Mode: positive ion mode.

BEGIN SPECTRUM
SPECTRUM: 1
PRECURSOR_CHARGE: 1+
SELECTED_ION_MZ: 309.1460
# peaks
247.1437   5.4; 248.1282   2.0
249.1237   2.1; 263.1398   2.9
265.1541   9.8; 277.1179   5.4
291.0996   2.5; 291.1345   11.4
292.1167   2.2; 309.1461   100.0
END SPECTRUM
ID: Precursor loses H2O to 291.1345, CH2O2 to 263.1398, C2H4O2 to 249.1237. Elutes at 169 s.

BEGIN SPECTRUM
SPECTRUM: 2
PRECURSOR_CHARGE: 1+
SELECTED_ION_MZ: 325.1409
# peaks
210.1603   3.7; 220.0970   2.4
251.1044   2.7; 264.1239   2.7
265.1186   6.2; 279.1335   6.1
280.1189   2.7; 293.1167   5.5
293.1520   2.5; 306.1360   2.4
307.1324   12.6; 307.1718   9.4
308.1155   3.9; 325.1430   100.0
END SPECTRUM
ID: Precursor loses CH3NO to 280.1189, C2H4O2 to 265.1186. Elutes at 172 s.

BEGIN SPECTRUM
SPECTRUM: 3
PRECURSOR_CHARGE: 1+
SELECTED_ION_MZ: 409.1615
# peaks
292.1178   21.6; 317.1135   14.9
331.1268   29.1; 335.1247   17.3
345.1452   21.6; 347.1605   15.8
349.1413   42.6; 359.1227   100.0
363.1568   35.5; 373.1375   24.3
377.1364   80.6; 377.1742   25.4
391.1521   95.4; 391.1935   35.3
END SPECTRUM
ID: The ion is C22H26NaO6+. A better scan would help confirm this. Elutes at 196 s.

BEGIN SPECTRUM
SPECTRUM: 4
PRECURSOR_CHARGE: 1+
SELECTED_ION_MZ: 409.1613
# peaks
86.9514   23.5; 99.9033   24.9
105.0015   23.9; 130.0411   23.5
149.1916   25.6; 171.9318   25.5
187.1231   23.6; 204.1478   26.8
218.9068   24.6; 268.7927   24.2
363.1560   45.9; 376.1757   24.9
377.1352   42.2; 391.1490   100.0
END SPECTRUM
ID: Ion formula probably C22H26NaO6+. Elutes at 167 s.

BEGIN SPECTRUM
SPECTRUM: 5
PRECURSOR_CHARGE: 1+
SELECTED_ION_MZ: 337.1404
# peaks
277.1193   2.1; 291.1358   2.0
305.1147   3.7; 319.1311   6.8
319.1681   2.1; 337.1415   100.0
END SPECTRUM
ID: Likely metal adduct ion. Elutes at 152 s.

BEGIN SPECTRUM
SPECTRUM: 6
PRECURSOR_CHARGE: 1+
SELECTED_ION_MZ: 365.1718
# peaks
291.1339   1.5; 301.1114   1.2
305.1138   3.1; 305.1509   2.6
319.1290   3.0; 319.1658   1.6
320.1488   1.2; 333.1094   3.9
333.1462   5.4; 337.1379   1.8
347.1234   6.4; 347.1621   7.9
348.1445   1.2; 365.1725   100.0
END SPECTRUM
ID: Ion formula probably C19H21N6O2+. This ion alone may not settle the call. Elutes at 197 s.

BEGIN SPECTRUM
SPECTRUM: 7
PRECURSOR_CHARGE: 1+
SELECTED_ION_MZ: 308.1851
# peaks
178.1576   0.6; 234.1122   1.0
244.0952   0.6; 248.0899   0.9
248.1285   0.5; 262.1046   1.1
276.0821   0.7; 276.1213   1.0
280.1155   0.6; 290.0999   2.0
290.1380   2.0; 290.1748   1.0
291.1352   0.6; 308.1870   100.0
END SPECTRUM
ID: Likely metal adduct ion. A better scan would help confirm this. Elutes at 182 s.

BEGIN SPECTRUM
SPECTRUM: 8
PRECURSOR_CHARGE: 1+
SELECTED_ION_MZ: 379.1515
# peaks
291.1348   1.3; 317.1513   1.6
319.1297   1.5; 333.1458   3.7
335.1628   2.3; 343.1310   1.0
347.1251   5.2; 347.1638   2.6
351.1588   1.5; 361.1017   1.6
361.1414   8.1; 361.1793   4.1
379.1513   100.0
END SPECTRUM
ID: Precursor loses CH4O to 347.1251, CH2O2 to 333.1458, C2H4O2 to 319.1297. Elutes at 170 s.

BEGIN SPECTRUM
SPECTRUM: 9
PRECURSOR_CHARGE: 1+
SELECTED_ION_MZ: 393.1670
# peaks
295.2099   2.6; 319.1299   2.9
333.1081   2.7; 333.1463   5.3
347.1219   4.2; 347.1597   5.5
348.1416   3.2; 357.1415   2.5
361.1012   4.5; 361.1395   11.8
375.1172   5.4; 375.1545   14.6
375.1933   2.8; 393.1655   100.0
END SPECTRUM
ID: Ion formula probably C22H26NaO5+. A better scan would help confirm this. Elutes at 198 s.

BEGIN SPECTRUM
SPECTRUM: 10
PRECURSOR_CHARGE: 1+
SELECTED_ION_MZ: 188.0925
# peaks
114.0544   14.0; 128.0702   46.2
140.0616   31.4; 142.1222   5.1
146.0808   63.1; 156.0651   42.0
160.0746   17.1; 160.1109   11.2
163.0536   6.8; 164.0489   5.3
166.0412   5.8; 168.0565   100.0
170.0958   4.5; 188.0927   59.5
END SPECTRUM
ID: Precursor loses CH4O to 156.0651, C2H2O to 146.0808, C2H4O2 to 128.0702. Fragments with one fitting formula: 156.0651 C7H10NO3+, 146.0808 C6H12NO3+, 128.0702 C6H10NO2+, 114.0544 C5H8NO2+. Elutes at 160 s.

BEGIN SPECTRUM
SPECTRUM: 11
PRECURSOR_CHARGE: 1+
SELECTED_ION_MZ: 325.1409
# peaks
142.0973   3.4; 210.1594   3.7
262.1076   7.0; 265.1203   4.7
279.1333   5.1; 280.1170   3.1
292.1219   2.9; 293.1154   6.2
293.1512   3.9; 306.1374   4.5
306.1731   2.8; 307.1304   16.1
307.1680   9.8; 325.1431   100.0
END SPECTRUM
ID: Precursor loses H2O to 307.1304, C2H4O2 to 265.1203. Fragments with one fitting formula: 142.0973 C6H12N3O+. Elutes at 170 s.

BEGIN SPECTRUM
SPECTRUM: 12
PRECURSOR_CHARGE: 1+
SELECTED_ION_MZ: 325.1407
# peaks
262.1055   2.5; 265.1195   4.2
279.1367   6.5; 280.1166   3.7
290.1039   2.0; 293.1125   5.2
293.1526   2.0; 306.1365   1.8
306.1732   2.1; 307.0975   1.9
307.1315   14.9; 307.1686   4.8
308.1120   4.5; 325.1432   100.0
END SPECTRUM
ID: Precursor loses H2O + NH3 to 290.1039, C2H4O2 to 265.1195. Elutes at 149 s.

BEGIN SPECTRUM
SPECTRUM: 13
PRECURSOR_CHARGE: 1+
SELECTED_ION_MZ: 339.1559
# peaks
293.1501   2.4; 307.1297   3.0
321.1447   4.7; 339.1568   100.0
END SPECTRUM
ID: Ion formula probably C16H23N2O6+. This ion alone may not settle the call. Elutes at 173 s.

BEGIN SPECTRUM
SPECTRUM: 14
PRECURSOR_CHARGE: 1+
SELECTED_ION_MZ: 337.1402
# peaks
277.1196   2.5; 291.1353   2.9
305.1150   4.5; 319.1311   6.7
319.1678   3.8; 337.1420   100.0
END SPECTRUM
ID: Likely metal adduct ion. Elutes at 167 s.

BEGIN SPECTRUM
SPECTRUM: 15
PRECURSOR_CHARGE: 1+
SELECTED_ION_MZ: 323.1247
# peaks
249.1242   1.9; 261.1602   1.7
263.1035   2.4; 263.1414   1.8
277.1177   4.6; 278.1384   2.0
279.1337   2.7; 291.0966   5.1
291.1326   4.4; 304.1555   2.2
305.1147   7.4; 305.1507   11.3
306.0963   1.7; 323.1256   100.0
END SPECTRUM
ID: Ion formula probably C15H19N2O6+. Elutes at 153 s.

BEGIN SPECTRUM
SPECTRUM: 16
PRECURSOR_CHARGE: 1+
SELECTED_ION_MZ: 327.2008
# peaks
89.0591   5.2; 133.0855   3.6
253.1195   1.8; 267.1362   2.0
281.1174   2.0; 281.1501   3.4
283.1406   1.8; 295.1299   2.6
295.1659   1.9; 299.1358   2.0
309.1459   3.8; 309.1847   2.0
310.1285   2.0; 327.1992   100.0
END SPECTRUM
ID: [M+H]+ of C14H30O8, probably heptaethylene glycol, OCCOCCOCCOCCOCCOCCOCCO. Elutes at 178 s.

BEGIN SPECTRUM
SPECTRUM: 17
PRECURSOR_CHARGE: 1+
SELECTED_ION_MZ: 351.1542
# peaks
319.1266   2.3 "C16H19N2O5+"; 333.1077   1.4
333.1440   3.9 "C17H21N2O5+"; 333.1842   1.1
351.1554   100.0 "precursor"
END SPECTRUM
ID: Tentatively COCCNC(=O)c1c(-c2ccc(OC)c(OC)c2)noc1C(C)O (C17H22N2O6, [M+H]+). Elutes at 152 s.
Possible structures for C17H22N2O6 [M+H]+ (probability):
  COCCNC(=O)c1c(-c2ccc(OC)c(OC)c2)noc1C(C)O: 0.52
  none of these: 0.48

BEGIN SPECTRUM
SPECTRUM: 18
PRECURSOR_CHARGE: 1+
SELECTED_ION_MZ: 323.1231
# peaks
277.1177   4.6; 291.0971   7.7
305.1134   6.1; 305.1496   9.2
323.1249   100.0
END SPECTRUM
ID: Likely formula C15H18N2O6 ([M+H]+, ion C15H19N2O6+). Elutes at 155 s.

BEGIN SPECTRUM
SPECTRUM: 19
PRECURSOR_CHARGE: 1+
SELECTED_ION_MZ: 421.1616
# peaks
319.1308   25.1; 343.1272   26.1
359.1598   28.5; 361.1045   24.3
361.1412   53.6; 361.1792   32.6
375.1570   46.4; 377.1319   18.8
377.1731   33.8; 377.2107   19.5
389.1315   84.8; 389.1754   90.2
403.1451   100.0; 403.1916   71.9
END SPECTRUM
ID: Ion formula probably C23H26NaO6+. A better scan would help confirm this. Elutes at 199 s.

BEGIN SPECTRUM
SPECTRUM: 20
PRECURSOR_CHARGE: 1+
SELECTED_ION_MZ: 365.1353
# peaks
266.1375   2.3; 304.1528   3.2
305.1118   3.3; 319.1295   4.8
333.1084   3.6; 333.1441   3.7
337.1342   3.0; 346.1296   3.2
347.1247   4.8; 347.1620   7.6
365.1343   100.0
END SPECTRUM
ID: Ion formula probably C20H22NaO5+. A better scan would help confirm this. Elutes at 152 s.

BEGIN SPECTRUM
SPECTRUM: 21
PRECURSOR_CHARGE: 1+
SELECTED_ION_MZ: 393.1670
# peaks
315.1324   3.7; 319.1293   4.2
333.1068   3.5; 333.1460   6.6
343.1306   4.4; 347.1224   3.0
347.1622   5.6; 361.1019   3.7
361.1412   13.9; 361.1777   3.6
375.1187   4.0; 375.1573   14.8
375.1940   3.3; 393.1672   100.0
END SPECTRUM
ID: Ion formula probably C22H26NaO5+. A better scan would help confirm this. Elutes at 211 s.

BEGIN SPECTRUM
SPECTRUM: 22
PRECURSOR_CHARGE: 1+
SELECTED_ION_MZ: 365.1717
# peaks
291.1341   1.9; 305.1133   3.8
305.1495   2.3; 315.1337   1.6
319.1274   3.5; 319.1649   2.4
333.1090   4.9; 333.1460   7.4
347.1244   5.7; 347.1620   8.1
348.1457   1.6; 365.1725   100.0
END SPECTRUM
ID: Precursor loses CH2O2 to 319.1649, C2H4O2 to 305.1495. Elutes at 202 s.

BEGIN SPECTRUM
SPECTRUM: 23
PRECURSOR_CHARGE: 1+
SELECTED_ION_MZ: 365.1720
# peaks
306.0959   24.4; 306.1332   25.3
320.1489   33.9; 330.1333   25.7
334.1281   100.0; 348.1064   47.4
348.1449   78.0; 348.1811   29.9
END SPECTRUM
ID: Precursor loses NH3 to 348.1449, CH5N to 334.1281, H2O + NH3 to 330.1333, CH3NO to 320.1489. Elutes at 204 s.

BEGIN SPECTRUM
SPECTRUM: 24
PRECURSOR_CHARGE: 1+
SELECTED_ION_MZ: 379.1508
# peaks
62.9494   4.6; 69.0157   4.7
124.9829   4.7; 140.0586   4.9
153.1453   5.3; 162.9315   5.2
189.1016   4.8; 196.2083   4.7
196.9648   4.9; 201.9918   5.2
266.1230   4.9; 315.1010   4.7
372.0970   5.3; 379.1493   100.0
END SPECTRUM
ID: Ion formula probably C21H24NaO5+. A better scan would help confirm this. Elutes at 168 s.

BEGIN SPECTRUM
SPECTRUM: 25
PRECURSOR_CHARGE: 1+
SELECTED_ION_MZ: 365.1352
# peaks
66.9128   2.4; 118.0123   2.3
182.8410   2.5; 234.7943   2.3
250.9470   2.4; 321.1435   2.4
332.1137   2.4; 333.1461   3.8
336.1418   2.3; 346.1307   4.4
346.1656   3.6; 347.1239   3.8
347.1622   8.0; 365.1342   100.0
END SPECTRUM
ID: Ion formula probably C20H22NaO5+. A better scan would help confirm this. Elutes at 155 s.

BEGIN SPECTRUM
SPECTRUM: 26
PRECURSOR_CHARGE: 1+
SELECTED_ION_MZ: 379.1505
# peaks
97.0777   1.6; 301.1192   4.3 "C19H18NaO2+"
315.1317   2.8; 319.1289   6.1 "C19H20NaO3+"
319.1652   2.2; 329.1129   3.5
333.1440   6.3 "C20H22NaO3+"; 337.1422   2.4 "C21H21O4+"
347.1252   10.4 "C20H20NaO4+"; 347.1613   4.0
361.0998   1.9; 361.1404   14.5 "C21H22NaO4+"
361.1784   6.2; 379.1509   100.0 "precursor"
END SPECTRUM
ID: Likely formula C21H24O5 ([M+Na]+, ion C21H24NaO5+). Elutes at 182 s.

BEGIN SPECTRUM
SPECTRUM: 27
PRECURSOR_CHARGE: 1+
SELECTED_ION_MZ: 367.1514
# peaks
321.1457   5.5 "C19H22NaO3+"; 335.1252   6.8 "C19H20NaO4+"
349.1408   13.8 "C20H22NaO4+"; 349.1775   7.3
367.1513   100.0 "precursor"
END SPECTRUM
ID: Ion formula probably C20H24NaO5+. Elutes at 169 s.

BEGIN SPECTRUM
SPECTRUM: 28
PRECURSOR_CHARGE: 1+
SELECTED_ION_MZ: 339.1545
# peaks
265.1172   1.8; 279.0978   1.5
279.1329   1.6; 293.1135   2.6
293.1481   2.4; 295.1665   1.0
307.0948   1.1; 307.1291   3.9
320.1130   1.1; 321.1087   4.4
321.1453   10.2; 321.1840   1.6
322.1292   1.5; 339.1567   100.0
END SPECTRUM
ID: Precursor loses CH2O2 to 293.1481, C2H4O2 to 279.1329. Elutes at 150 s.

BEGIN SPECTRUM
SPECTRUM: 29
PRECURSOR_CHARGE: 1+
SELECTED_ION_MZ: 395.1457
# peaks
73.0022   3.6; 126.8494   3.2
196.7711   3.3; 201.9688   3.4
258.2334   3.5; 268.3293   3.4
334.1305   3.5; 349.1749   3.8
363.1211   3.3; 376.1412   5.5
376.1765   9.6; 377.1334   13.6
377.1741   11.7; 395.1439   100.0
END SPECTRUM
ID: Ion formula probably C21H24NaO6+. Elutes at 156 s.

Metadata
Source given for the study: environmental samples
Acquired on: Q Exactive
Setting: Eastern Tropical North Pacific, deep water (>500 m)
Material: deep seawater dissolved organic matter
Dataset: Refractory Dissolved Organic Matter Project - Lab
